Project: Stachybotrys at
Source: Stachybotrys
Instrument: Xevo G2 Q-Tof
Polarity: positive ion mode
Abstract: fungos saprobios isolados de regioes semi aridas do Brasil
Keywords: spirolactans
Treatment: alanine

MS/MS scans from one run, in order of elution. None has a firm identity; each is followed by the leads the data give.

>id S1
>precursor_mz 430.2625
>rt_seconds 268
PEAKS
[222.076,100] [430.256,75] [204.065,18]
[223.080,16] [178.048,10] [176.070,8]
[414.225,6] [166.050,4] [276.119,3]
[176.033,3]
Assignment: [M+H]+ of C25H35NO5; probably Stachybotramide, CC1CCC2C(C)(C)C(O)CCC2(C)C12Cc1c(O)cc3c(c1O2)CN(CCO)C3=O or a near isomer.
Chance of each structure for C25H35NO5 [M+H]+: 14% Stachybotramide, CC1CCC2C(C)(C)C(O)CCC2(C)C12Cc1c(O)cc3c(c1O2)CN(CCO)C3=O | 6% CC(C)=CCC=C(C)CCCC1(C)Oc2c(c(O)cc3c2CN(CCO)C3=O)CC1O | 6% Chartarlactam H, CC1CCC2C(C)(C)C(O)CCC2(C)C12Cc1c(O)cc3c(c1O2)C(=O)N(CCO)C3 | 5% Stachybotrin, CC1CCC2C(C)(C)C(O)CCC2(C)C12Cc1c(O)cc(C3=NCCO3)c(CO)c1O2 | 4% Spirodihydrobenzofuranlactam II, CC1CCC2C(C)(C)C(O)CCC2(C)C12Cc1c(cc3c(c1O)CN(CCO)C3=O)O2 | 65% none of these
Peak assignments: 430.256 = C25H36NO5+ precursor | 414.225 = C24H32NO5+ loss of CH4 | 222.076 = C11H12NO4+ | 204.065 = C11H10NO3+ | 176.070 = C10H10NO2+

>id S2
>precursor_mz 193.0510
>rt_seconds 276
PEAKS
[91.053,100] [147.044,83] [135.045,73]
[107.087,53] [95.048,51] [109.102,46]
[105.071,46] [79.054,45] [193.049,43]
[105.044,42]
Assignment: The ion is C10H9O4+.

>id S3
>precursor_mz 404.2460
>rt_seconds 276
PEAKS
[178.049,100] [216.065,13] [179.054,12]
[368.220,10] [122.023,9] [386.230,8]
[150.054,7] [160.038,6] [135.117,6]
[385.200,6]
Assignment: [M+H]+ of C23H33NO5; a weak lead is Chartarutine A, CC(=CCc1c(O)cc2c(c1O)CNC2=O)CCC=C(C)CCC(O)C(C)(C)O or something close to it.
Chance of each structure for C23H33NO5 [M+H]+: 14% Chartarutine A, CC(=CCc1c(O)cc2c(c1O)CNC2=O)CCC=C(C)CCC(O)C(C)(C)O | 7% CC(=CCCC1(C)Oc2c(c(O)cc3c2CNC3=O)CC1O)CCCC(C)(C)O | 79% none of these
Peak assignments: 386.230 = C23H32NO4+ loss of H2O | 368.220 = C23H30NO3+ loss of 2 H2O | 216.065 = C12H10NO3+ | 178.049 = C9H8NO3+ | 150.054 = C8H8NO2+ | 135.117 = C10H15+ | 122.023 = C6H4NO2+

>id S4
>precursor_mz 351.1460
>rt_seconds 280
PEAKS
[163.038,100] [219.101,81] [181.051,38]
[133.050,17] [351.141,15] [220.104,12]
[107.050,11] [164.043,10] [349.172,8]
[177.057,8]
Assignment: Mass differences fit C5H8O4 to 219.101. Low-mass fragments fit 107.050 C7H7O+. Formula: undetermined. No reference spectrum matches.

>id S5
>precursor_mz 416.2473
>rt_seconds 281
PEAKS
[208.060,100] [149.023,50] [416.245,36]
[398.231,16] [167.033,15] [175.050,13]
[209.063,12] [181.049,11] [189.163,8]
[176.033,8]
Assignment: Mass differences fit H2O to 398.231. Formula: undetermined. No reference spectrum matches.

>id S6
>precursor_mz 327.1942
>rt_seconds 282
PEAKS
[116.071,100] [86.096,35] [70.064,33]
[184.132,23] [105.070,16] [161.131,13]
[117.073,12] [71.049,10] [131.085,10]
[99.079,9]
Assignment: Low-mass fragments fit 131.085 C10H11+, 116.071 C5H10NO2+, 105.070 C8H9+, 86.096 C5H12N+, 70.064 C4H8N+. Possible markers: 86.096 (leucine or isoleucine immonium), 70.064 (proline immonium). Tentative formulas, best first: C16H27N2O5+ (84% of fragment height). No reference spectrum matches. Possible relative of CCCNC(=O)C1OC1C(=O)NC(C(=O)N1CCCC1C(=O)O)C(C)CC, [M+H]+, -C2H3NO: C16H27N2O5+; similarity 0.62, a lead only.

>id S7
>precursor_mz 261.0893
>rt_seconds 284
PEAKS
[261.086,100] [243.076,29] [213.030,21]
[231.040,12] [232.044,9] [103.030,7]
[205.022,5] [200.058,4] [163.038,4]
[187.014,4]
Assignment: Tentative composition C13H13N2O4+.
Peak assignments: 261.086 = C13H13N2O4+ precursor | 243.076 = C13H11N2O3+ loss of H2O | 231.040 = C11H7N2O4+ loss of C2H6 | 200.058 = C11H8N2O2+• | 163.038 = C9H7O3+ loss of C4H6N2O

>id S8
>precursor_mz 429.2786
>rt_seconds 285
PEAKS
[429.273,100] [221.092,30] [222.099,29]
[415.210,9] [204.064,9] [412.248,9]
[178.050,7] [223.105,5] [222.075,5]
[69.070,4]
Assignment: Tentative composition C25H37N2O4+.
Peak assignments: 429.273 = C25H37N2O4+ precursor | 412.248 = C25H34NO4+ loss of NH3 | 222.099 = C11H14N2O3+• | 222.075 = C11H12NO4+ | 221.092 = C11H13N2O3+ | 204.064 = C11H10NO3+ | 178.050 = C9H8NO3+ | 69.070 = C5H9+

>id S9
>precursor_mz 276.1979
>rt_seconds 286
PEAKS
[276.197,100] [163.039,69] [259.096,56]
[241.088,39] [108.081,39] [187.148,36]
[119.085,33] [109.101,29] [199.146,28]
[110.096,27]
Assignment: Tentative composition C17H26NO2+.

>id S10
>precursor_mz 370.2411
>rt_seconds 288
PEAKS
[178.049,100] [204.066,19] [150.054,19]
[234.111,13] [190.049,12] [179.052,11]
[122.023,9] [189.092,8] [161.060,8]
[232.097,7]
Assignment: [M+H]+ of C23H31NO3; a weak lead is Chartarutine B, CC(C)=CCCC(C)=CCCC(C)=CCc1c(O)cc2c(c1O)CNC2=O or something close to it. Class: Prenol lipids.
Chance of each structure for C23H31NO3 [M+H]+: 23% Chartarutine B, CC(C)=CCCC(C)=CCCC(C)=CCc1c(O)cc2c(c1O)CNC2=O | 77% none of these
Peak assignments: 234.111 = C13H16NO3+ | 232.097 = C13H14NO3+ | 204.066 = C11H10NO3+ | 190.049 = C10H8NO3+ | 178.049 = C9H8NO3+ | 161.060 = C10H9O2+ | 150.054 = C8H8NO2+ | 122.023 = C6H4NO2+

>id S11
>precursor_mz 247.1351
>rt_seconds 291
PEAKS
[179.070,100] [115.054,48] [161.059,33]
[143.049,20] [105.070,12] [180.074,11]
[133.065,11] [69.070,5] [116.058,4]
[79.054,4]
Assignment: C15H19O3+; most likely C15H18O3 as [M+H]+. No structure assigned.
Peak assignments: 179.070 = C10H11O3+ loss of C5H8 | 161.059 = C10H9O2+ loss of C5H10O | 143.049 = C10H7O+ | 133.065 = C9H9O+ | 115.054 = C9H7+ | 105.070 = C8H9+ | 69.070 = C5H9+

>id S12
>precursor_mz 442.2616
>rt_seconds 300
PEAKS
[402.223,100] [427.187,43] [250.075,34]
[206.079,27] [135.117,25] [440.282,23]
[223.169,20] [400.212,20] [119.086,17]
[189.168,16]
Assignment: Tentative composition C26H36NO5+. This spectrum alone may not be enough to confirm it. Some main peaks are unassigned, so the spectrum may be mixed.

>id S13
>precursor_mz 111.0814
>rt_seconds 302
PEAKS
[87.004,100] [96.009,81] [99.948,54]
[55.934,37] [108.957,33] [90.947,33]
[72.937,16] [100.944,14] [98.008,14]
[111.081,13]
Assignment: Tentative composition C7H11O+. Possibly formed in the source. Some main peaks are unassigned, so the spectrum may be mixed.

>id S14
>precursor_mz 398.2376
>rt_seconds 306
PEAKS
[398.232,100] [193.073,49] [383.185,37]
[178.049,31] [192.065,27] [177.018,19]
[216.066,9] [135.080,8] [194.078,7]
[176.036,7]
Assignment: Formula: undetermined. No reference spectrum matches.

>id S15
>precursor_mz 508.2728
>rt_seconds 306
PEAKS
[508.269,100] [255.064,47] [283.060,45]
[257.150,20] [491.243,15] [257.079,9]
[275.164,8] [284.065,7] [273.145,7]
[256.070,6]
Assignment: Mass differences fit NH3 to 491.243. Formula: undetermined. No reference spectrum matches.

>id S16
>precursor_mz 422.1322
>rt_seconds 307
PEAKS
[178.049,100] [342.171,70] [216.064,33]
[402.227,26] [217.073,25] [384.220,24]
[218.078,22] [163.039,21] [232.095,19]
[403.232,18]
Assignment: Mass differences fit SO3 to 342.171. Formula: undetermined. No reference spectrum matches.

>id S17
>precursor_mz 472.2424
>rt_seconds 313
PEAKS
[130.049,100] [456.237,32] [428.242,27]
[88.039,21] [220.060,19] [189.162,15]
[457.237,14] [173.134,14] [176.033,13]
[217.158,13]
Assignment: Low-mass fragments fit 130.049 C5H8NO3+, 88.039 C3H6NO2+. Formula: undetermined. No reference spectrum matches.

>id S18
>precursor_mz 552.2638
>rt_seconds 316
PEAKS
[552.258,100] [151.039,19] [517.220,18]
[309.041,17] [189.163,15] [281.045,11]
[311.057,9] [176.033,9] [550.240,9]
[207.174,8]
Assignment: Mass differences fit H2O + NH3 to 517.220. Formula: undetermined. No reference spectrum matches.

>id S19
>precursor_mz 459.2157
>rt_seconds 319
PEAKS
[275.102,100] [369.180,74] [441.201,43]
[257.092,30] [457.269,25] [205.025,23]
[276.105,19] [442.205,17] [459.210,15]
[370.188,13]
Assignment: Mass differences fit H2O to 441.201. Formula: undetermined. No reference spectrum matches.

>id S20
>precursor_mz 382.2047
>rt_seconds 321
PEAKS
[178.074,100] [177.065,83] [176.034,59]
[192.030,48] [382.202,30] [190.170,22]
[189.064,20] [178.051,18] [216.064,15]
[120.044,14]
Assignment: Tentative composition C23H28NO4+. This ion alone may not settle the call.

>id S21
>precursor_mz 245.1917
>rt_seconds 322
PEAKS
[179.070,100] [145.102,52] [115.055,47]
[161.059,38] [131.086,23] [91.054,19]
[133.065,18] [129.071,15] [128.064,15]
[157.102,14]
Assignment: Tentative composition C17H25O+.

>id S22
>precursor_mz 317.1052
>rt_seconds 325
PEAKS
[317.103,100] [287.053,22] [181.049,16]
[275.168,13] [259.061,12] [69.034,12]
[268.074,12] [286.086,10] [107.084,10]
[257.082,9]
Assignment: C17H17O6+; most likely C17H16O6 as [M+H]+. No structure assigned.
Peak assignments: 317.103 = C17H17O6+ precursor | 287.053 = C15H11O6+ loss of C2H6 | 268.074 = C16H12O4+• | 259.061 = C14H11O5+ loss of C3H6O | 257.082 = C15H13O4+ loss of C2H4O2 | 181.049 = C9H9O4+ | 69.034 = C4H5O+

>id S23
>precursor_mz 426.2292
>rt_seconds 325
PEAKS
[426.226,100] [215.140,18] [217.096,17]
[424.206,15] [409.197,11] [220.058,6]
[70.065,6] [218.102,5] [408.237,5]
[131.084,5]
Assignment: The ion is C23H33NNaO5+. This ion alone may not settle the call.

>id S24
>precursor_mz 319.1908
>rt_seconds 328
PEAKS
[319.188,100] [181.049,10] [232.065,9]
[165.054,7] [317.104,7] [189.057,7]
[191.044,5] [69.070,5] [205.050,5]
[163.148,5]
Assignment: Tentative composition C17H28NaO4+.

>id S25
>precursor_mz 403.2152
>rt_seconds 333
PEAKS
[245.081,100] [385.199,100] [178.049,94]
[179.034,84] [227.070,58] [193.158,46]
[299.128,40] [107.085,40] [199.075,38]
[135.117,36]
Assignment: C23H31O6+; most likely C23H30O6 as [M+H]+. No structure assigned.
Peak assignments: 385.199 = C23H29O5+ loss of H2O | 299.128 = C18H19O4+ | 245.081 = C14H13O4+ | 227.070 = C14H11O3+ | 199.075 = C13H11O2+ | 193.158 = C13H21O+ | 179.034 = C9H7O4+ | 135.117 = C10H15+ | 107.085 = C8H11+

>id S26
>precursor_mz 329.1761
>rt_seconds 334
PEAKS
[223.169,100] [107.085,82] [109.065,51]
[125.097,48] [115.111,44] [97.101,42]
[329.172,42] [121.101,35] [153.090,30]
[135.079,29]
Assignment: Low-mass fragments fit 121.101 C9H13+, 109.065 C7H9O+, 107.085 C8H11+, 97.101 C7H13+. Tentative formulas, best first: C20H25O4+ (77% of fragment height). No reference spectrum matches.

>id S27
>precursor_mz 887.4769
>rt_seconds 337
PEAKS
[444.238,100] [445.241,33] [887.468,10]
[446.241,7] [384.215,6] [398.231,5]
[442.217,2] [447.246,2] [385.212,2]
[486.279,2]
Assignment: C50H67N2O12+; most likely C25H33NO6 as [2M+H]+. No structure assigned. This ion alone may not settle the call.
Peak assignments: 887.468 = C50H67N2O12+ precursor | 444.238 = C25H34NO6+ | 398.231 = C24H32NO4+ | 384.215 = C23H30NO4+

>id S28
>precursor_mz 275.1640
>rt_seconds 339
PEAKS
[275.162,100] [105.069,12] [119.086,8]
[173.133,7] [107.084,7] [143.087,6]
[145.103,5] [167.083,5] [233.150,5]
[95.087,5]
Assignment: Tentative composition C15H24NaO3+.
Peak assignments: 275.162 = C15H24NaO3+ precursor | 233.150 = C13H22NaO2+ loss of C2H2O | 173.133 = C13H17+ | 119.086 = C9H11+ | 105.069 = C8H9+

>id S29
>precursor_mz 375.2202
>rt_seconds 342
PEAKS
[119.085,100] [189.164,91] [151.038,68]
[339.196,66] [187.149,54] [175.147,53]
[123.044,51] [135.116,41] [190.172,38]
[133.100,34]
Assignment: C22H31O5+; most likely C22H30O5 as [M+H]+. No structure assigned.
Peak assignments: 339.196 = C22H27O3+ loss of 2 H2O | 190.172 = C14H22+• | 189.164 = C14H21+ | 187.149 = C14H19+ | 175.147 = C13H19+ | 151.038 = C8H7O3+ | 135.116 = C10H15+ | 133.100 = C10H13+ | 123.044 = C7H7O2+ | 119.085 = C9H11+

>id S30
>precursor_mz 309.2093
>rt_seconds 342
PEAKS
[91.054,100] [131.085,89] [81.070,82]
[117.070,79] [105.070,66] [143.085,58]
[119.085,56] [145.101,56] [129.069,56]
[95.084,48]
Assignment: Tentative composition C18H29O4+.
Peak assignments: 145.101 = C11H13+ | 143.085 = C11H11+ | 131.085 = C10H11+ | 129.069 = C10H9+ | 119.085 = C9H11+ | 117.070 = C9H9+ | 105.070 = C8H9+ | 95.084 = C7H11+ | 91.054 = C7H7+ | 81.070 = C6H9+
